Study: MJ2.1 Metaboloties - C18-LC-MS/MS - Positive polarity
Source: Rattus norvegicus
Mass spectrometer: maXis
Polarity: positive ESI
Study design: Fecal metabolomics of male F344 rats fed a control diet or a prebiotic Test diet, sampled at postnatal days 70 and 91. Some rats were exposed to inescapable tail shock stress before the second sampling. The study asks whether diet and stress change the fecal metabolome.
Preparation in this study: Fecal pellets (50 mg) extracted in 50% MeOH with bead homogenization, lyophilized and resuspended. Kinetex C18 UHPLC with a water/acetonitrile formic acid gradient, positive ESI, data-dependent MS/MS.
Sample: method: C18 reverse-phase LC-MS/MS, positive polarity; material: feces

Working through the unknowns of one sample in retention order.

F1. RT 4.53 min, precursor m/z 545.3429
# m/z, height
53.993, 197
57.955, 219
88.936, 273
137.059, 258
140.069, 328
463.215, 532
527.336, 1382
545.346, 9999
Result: Best ion formula, uncertain: C30H50NaO7+. This scan alone may not settle the call. Confidence 0.64.

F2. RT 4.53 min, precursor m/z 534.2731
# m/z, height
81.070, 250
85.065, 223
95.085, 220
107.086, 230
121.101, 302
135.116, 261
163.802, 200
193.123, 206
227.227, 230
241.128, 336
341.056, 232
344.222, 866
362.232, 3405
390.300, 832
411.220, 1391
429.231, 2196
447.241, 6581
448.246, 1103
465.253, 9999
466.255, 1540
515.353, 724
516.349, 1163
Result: Formula candidates: C25H44NO9S+ 0.84.

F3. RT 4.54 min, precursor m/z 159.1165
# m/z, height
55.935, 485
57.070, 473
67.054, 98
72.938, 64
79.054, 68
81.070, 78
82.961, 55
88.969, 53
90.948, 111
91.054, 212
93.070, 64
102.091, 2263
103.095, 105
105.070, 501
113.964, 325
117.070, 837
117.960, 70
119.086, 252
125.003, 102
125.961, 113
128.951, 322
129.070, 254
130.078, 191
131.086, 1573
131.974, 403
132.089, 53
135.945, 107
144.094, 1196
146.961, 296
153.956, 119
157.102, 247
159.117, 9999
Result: Losses from the precursor: C2H4 to 131.086, C3H6 to 117.070. Best ion formula, uncertain: C12H15+. Possibly formed in the source. Confidence 0.74.

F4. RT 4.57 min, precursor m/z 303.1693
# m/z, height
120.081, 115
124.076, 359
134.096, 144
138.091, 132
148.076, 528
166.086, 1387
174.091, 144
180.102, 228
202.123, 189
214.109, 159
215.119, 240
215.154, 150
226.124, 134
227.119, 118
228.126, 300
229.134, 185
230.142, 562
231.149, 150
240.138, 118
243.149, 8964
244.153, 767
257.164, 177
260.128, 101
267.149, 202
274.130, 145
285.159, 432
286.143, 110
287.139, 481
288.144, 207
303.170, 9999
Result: Losses from the precursor: C2H4O2 to 243.149. [M+H]+ of C17H22N2O3; a weak lead is CCC1=C(C)C(=O)NC1=Cc1[nH]c(C)c(CCC(=O)O)c1C or something close to it. Class: Tetrapyrroles and derivatives. Confidence 0.51.
Chance of each structure for C17H22N2O3 [M+H]+: 20% CCC1=C(C)C(=O)NC1=Cc1[nH]c(C)c(CCC(=O)O)c1C; 4% CCC1=C(CC)C(=Cc2[nH]cc(CCC(=O)O)c2C)NC1=O; 3% CCC1=C(C)C(=O)NC1=Cc1cc(C)c(CCCC(=O)O)[nH]1; 73% none of these

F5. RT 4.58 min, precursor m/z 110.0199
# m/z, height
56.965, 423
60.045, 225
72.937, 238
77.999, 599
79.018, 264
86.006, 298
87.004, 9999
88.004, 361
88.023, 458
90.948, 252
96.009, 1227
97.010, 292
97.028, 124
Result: Reads as magnesium adduct ion (MgC2H4N3O+). This scan alone may not settle the call. Confidence 0.90.

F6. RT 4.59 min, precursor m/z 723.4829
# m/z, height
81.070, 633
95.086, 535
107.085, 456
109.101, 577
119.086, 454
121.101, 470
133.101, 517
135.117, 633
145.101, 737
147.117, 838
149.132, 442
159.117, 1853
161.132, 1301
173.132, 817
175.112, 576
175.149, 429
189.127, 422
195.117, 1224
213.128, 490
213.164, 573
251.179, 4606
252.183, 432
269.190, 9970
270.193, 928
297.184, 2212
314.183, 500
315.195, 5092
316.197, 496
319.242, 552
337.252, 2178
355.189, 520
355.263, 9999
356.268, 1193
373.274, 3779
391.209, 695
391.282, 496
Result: Small ions: 173.132 C13H17+, 161.132 C12H17+, 159.117 C12H15+, 147.117 C11H15+, 145.101 C11H13+, 135.117 C10H15+, 109.101 C8H13+, 81.070 C6H9+.

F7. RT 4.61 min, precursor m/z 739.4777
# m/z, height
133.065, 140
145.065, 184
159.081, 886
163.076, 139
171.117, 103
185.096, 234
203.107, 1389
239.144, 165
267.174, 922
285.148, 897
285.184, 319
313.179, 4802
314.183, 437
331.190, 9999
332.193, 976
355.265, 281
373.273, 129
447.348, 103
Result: Formula candidates: C36H71N2O11S+ 0.28.

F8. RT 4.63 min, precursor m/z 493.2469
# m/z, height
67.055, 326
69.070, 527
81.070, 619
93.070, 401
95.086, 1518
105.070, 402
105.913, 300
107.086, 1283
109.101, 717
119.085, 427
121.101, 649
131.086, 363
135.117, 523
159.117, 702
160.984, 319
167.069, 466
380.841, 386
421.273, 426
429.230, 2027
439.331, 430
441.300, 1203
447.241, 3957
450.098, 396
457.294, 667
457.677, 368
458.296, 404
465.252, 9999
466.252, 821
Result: Losses from the precursor: CO to 465.252, CH2O2 to 447.241, CH2O2 + H2O to 429.230. Small ions: 159.117 C12H15+, 135.117 C10H15+, 121.101 C9H13+, 109.101 C8H13+, 107.086 C8H11+, 95.086 C7H11+, 81.070 C6H9+, 69.070 C5H9+. Formula candidates: C32H33N2O3+ 0.18.
